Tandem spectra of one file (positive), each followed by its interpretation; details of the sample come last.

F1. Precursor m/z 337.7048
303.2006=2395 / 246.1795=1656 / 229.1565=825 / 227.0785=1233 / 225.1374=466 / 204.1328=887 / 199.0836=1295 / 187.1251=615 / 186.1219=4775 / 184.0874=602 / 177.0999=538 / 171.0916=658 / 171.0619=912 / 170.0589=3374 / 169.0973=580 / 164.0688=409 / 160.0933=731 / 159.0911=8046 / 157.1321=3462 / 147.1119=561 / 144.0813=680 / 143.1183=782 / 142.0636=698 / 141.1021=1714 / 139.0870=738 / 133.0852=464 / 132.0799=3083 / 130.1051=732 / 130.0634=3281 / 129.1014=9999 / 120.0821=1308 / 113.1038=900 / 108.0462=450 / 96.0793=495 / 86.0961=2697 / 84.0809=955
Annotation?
Small ions: 86.0961 C5H12N+, 84.0809 C5H10N+. Possible markers: 86.0961 (leucine or isoleucine immonium). Observed at 219 s.

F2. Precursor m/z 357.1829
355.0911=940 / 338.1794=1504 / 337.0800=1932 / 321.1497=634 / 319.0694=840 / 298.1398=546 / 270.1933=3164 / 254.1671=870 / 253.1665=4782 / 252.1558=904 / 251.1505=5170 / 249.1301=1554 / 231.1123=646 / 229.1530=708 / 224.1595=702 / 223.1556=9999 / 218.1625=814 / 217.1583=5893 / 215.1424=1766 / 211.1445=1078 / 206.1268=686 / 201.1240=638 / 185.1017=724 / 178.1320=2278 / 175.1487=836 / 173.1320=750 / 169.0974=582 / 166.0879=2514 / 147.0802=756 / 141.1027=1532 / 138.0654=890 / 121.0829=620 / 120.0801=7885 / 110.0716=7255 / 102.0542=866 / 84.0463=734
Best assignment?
Tentative formulas, best first: C17H29N2O4S+ (80% of fragment height). Small ions: 173.1320 C13H17+, 141.1027 C7H13N2O+, 120.0801 C8H10N+, 102.0542 C4H8NO2+. Possible markers: 120.0801 (phenylalanine immonium). Observed at 209 s.

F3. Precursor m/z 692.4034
675.3798=1344 = C30H59O16+ (loss of NH3) / 452.2577=724 / 431.1944=1018 / 421.1787=732 / 411.1474=915 / 401.1879=875 / 366.2101=1074 = C16H32NO8+ / 351.1813=637 = C19H27O6+ / 340.1409=676 = C16H22NO7+ / 313.1953=2751 = C24H25+ / 312.1882=9999 = C24H24+• / 288.1531=859 / 280.1307=748 = C18H18NO2+ / 277.1187=700 / 270.1331=1233 = C13H20NO5+ / 261.1209=867 / 253.0992=724 = C20H13+ / 243.1262=1082 = C15H17NO2+• / 217.1586=676 = C15H21O+ / 217.1024=771 / 215.1342=3881 / 213.1218=2291 / 199.1123=1018 = C14H15O+ / 195.1232=1106 = C8H19O5+ / 188.1101=828 / 187.1066=2673 / 185.1636=637 / 177.1125=2020 = C8H17O4+ / 175.0964=1997 = C8H15O4+ / 157.0741=692 / 155.0715=1694 = C11H9N+• / 133.0866=6786 = C6H13O3+ / 117.0849=756 / 111.0748=644 / 111.0431=660 = C6H7O2+ / 89.0590=668 = C4H9O2+
Identity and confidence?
Likely formula C30H58O16 ([M+NH4]+, ion C30H62NO16+). This scan alone may not settle the call. Observed at 219 s.
Candidates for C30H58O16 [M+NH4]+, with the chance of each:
  OCCOCCOCCOCCOCCOCCOC1COC2C(OCCOCCOCCOCCOCCOCCO)COC12 (in silico): 0.07
  O=C(O)CCCCC(=O)OCCOCCOCCOCCOCCOCCOCCOCCOCCOCCOCCOCCO: 0.03
  O=C(CCCCC(=O)OCCOCCOCCOCCOCCOCCO)OCCOCCOCCOCCOCCOCCO (in silico): 0.03
  not listed: 0.87

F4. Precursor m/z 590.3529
476.2899=205 / 425.0847=154 / 408.0803=121 / 407.0710=223 / 376.2199=265 / 362.2158=131 / 313.2320=323 / 312.2282=1766 = C16H30N3O3+ / 303.2033=224 / 280.1358=384 / 279.1338=2196 = C14H19N2O4+ / 277.1527=182 / 267.2022=296 / 264.1427=147 / 263.1367=626 / 236.1481=278 / 235.1434=1463 = C13H19N2O2+ / 215.1401=233 / 214.1635=1042 / 213.1587=9999 = C11H21N2O2+ / 211.1135=142 / 199.1449=395 / 186.1691=800 / 185.1643=4624 = C10H21N2O+ / 173.1299=165 / 171.1482=176 / 148.0387=124 / 137.0808=224 / 136.0749=2330 = C8H10NO+ / 129.1010=130 / 117.0754=127 / 116.0704=1313 = C5H10NO2+ / 110.0710=142 / 104.0498=120 / 95.0598=150 / 86.0963=181
Best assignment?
Best ion formula, uncertain: C30H48N5O7+. This scan alone may not settle the call. Observed at 219 s.

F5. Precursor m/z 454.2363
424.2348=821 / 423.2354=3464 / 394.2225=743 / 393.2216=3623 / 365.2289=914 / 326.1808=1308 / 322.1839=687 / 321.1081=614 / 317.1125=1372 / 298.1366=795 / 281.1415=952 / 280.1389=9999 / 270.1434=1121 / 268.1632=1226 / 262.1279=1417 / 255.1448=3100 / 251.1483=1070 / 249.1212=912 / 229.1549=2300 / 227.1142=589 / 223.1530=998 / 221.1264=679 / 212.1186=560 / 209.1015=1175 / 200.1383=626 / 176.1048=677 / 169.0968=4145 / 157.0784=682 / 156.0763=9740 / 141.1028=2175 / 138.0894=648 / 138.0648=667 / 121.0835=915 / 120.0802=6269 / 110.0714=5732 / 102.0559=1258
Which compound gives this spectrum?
Tentative formulas, best first: C18H36N3O10+ (93% of fragment height). Small ions: 141.1028 C7H13N2O+, 120.0802 C8H10N+, 102.0559 C4H8NO2+. Possible markers: 120.0802 (phenylalanine immonium). Observed at 212 s.

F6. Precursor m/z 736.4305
736.4359=2866 = precursor / 720.3995=1199 = C31H62NO17+ (loss of CH4) / 719.4078=3740 = C32H63O17+ (loss of NH3) / 506.3073=1037 / 481.2571=856 / 471.2580=825 / 462.2859=825 / 423.2336=1230 / 375.1998=1180 = C18H31O8+ / 331.1698=837 = C23H23O2+ / 325.1866=850 = C14H29O8+ / 305.1581=2934 = C14H25O7+ / 283.1720=1824 / 265.1574=1037 = C19H21O+ / 261.1342=1687 = C12H21O6+ / 244.1285=1043 / 243.1264=1411 = C15H17NO2+• / 221.1343=1780 / 217.1116=1068 / 199.1011=1012 / 195.1201=1849 / 178.1148=1730 / 177.1142=4504 = C11H15NO+• / 175.0931=1224 / 173.0787=1780 / 169.0925=962 / 156.0782=1955 / 155.0696=6127 = C8H11O3+ / 151.0968=1455 = C6H15O4+ / 134.0914=862 / 133.0856=9999 = C6H13O3+ / 111.0422=1186 / 110.0707=1037 / 99.0450=3654 = C5H7O2+ / 89.0606=2866 = C4H9O2+ / 87.0440=1293 = C4H7O2+
Best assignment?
Best ion formula, uncertain: C32H66NO17+. Observed at 221 s.

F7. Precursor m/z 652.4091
635.3926=918 / 559.2084=742 / 508.2523=624 / 498.1753=617 / 469.2998=573 / 460.2094=668 / 440.1901=566 / 433.1219=624 / 430.1830=610 / 427.2681=624 / 351.1648=661 = C15H27O9+ / 349.1846=551 = C16H29O8+ / 342.1587=624 / 335.0730=558 / 329.1695=624 / 326.1999=705 / 269.0882=646 / 263.0628=566 / 259.1164=573 = C12H19O6+ / 244.0893=624 / 229.1122=889 / 226.1235=779 = C15H16NO+ / 218.1071=566 / 199.1049=617 / 197.1666=602 / 185.0966=940 = C13H13O+ / 177.1118=5122 = C8H17O4+ / 175.0969=918 = C8H15O4+ / 164.0694=588 = C9H10NO2+ / 139.1010=632 / 139.0464=632 / 136.0741=1168 / 133.0854=9999 = C6H13O3+ / 121.0856=1028 = C5H13O3+ / 89.0592=1976 = C4H9O2+ / 87.0425=764
What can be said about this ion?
Likely HO-PEG14-OH, OCCOCCOCCOCCOCCOCCOCCOCCOCCOCCOCCOCCOCCOCCO (C28H58O15, [M+NH4]+). Observed at 219 s.
Candidates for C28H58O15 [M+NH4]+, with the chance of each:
  HO-PEG14-OH, OCCOCCOCCOCCOCCOCCOCCOCCOCCOCCOCCOCCOCCOCCO: 0.85
  not listed: 0.15

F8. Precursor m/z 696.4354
679.4093=2590 = C30H63O16+ (loss of NH3) / 555.2454=611 / 442.2558=640 / 429.2130=488 / 339.1653=633 = C14H27O9+ / 312.1525=684 / 300.0346=546 / 287.1753=495 / 283.1049=757 / 272.1255=553 / 265.1662=990 / 265.1201=713 = C18H17O2+ / 260.1649=524 = C16H22NO2+ / 245.1261=662 / 243.1408=509 / 239.1458=560 / 237.1164=829 / 229.1489=837 / 223.0556=604 / 221.1340=888 / 215.1375=990 / 213.1209=560 / 200.1333=633 / 193.0612=495 / 183.1467=560 / 177.1100=4526 / 175.0953=866 = C8H15O4+ / 173.0952=597 = C12H13O+ / 157.0860=524 = C8H13O3+ / 154.0829=677 / 134.0860=764 / 133.0854=9999 = C6H13O3+ / 129.1021=1092 / 101.0700=502 / 91.0732=590 / 89.0594=931 = C4H9O2+
What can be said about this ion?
Likely HO-PEG15-OH, OCCOCCOCCOCCOCCOCCOCCOCCOCCOCCOCCOCCOCCOCCOCCO (C30H62O16, [M+NH4]+). Class: Organooxygen compounds. Observed at 222 s.
Candidates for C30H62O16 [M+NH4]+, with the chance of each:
  HO-PEG15-OH, OCCOCCOCCOCCOCCOCCOCCOCCOCCOCCOCCOCCOCCOCCOCCO: 0.89
  not listed: 0.11

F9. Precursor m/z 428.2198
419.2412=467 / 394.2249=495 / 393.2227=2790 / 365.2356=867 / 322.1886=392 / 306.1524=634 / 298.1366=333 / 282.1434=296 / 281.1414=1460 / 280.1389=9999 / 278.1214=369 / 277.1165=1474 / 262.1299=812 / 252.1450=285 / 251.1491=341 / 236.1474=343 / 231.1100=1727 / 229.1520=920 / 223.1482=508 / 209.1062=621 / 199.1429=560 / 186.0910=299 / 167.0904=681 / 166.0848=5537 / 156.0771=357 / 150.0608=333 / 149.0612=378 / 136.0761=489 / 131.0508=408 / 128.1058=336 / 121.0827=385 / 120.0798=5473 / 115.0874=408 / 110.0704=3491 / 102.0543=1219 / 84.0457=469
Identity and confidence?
Tentative formulas, best first: C20H34N3O5S+ (87% of fragment height). Small ions: 102.0543 C4H8NO2+. Observed at 215 s.

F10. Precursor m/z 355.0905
355.0902=2058 = precursor / 339.0542=428 / 338.0821=1090 / 337.0785=5952 = C18H13N2O5+ (loss of H2O) / 320.0687=1273 / 319.0708=9999 = C18H11N2O4+ (loss of 2 H2O) / 309.0852=455 = C17H13N2O4+ (loss of CH2O2) / 293.0870=435 / 291.0753=632 = C17H11N2O3+ (loss of CH2O2 + H2O) / 277.0544=418 / 275.0789=1165 / 253.1636=937 / 252.0607=316 / 247.0878=774 = C16H11N2O+ (loss of C2H4O5) / 235.0911=418 / 223.1523=761 / 218.0607=438 = C15H8NO+ (loss of C3H7NO5) / 207.0972=673 / 201.0311=381 / 191.0634=387 / 184.0565=499 / 182.0867=319 / 180.0645=336 / 178.1305=479 / 164.1160=323 / 152.0522=333 / 151.0430=323 / 150.0946=350 / 148.0730=503 / 138.0917=1029 / 138.0559=1719 = C7H8NO2+ / 120.0872=340 / 118.0669=774 / 113.0787=302 / 110.0718=489 / 103.0543=397
What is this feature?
Likely formula C18H14N2O6 ([M+H]+, ion C18H15N2O6+). Observed at 212 s.
Candidates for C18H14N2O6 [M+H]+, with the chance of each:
  pyrazolofluostatin B, CC1(O)c2[nH]nc3c(O)c4c(c(c23)C(O)C1O)C(=O)c1cccc(O)c1-4: 0.16
  not listed: 0.84

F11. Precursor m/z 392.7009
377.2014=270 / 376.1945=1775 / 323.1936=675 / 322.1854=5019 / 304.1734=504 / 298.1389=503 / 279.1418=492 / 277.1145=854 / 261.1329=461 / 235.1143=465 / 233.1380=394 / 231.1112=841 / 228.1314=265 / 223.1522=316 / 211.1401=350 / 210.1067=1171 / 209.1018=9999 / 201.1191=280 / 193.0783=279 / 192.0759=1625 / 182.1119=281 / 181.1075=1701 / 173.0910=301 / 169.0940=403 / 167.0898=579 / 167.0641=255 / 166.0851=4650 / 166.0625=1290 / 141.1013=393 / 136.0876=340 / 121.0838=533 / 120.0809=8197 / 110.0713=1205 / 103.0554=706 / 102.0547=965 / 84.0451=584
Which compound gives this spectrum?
Small ions: 120.0809 C8H10N+, 102.0547 C4H8NO2+, 84.0451 C4H6NO+. Possible markers: 120.0809 (phenylalanine immonium). Observed at 212 s.

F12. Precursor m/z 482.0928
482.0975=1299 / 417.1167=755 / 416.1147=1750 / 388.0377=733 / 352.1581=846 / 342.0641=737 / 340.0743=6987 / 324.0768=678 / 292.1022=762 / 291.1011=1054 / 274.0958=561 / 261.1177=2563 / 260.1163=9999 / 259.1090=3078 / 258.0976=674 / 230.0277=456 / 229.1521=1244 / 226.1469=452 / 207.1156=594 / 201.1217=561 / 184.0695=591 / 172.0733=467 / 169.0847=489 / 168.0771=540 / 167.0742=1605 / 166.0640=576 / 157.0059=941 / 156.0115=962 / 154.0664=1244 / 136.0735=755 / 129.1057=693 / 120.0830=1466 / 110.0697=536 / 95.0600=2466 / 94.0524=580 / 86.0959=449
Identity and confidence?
The ion is C22H20N5O4S2+. Observed at 218 s.

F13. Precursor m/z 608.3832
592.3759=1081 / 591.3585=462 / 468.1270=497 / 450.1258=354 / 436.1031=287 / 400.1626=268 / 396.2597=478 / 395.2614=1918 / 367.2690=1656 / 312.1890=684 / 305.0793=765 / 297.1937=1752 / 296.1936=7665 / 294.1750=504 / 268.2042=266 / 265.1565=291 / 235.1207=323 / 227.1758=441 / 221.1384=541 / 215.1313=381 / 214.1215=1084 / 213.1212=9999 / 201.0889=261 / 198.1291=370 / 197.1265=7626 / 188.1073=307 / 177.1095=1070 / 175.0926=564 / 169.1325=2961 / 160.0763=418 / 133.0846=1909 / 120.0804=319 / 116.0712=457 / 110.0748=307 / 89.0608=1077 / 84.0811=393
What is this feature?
The ion is C26H58NO14+. This scan alone may not settle the call. Much of the strong signal is not assigned to this ion. Observed at 215 s.

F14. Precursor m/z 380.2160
378.1379=366 / 301.0920=540 / 273.1054=503 / 245.0994=737 / 244.0869=366 / 235.1158=732 / 225.0872=846 = C10H13N2O4+ (loss of C9H17NO) / 221.1315=613 = C17H17+ (loss of C2H13N3O5) / 212.1114=370 / 207.1190=540 / 201.1199=462 / 197.0984=444 / 196.1334=393 / 190.0965=746 = C10H12N3O+ (loss of C9H18O4) / 188.1459=928 / 188.0776=370 / 187.1427=9999 = C9H19N2O2+ (loss of C10H11NO3) / 183.1039=357 / 179.0853=448 = C14H11+ / 176.1024=503 = C6H14N3O3+ / 166.0871=732 = C9H12NO2+ / 152.1076=581 = C9H14NO+ / 143.1170=691 = C7H15N2O+ / 142.1247=1999 / 139.0801=389 / 136.0783=554 / 122.0694=412 / 121.0858=951 = C5H13O3+ / 120.0794=6220 = C8H10N+ / 114.0705=384 / 110.0711=988 = C5H8N3+ / 108.0582=407 / 101.0713=425 = C4H9N2O+ / 98.0608=407 = C5H8NO+ / 86.0976=2549 / 83.0476=384
Annotation?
Best ion formula, uncertain: C19H30N3O5+. Observed at 219 s.
Candidates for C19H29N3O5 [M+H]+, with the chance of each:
  Thr-Ile-Phe, CCC(C)C(NC(=O)C(N)C(C)O)C(=O)NC(Cc1ccccc1)C(=O)O: 0.15
  Thr-Leu-Phe, CC(C)CC(NC(=O)C(N)C(C)O)C(=O)NC(Cc1ccccc1)C(=O)O: 0.08
  Leu-Thr-Phe, CC(C)CC(N)C(=O)NC(C(=O)NC(Cc1ccccc1)C(=O)O)C(C)O: 0.04
  not listed: 0.73

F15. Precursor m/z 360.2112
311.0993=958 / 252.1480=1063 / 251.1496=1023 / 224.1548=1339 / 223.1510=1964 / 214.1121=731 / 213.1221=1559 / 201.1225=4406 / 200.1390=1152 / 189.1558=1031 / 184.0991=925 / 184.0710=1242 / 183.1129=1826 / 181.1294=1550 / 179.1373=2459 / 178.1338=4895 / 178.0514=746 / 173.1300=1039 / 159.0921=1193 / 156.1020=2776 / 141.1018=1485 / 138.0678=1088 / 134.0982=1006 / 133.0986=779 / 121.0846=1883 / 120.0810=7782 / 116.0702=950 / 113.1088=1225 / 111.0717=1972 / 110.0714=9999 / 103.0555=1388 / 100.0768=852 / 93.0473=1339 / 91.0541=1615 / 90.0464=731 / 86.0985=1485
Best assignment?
Tentative formulas, best first: C16H30N3O6+ (73% of fragment height). Small ions: 120.0810 C8H10N+, 116.0702 C5H10NO2+, 91.0541 C7H7+. Possible markers: 120.0810 (phenylalanine immonium), 91.0541 (benzyl or tropylium). Observed at 208 s.

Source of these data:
Listed for the study as a whole: Homo sapiens, Bacteria
MS platform: Orbitrap Fusion
Preparation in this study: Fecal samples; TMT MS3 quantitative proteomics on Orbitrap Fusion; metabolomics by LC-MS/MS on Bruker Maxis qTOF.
Dataset: UC Severity Multiomics MSV000082094
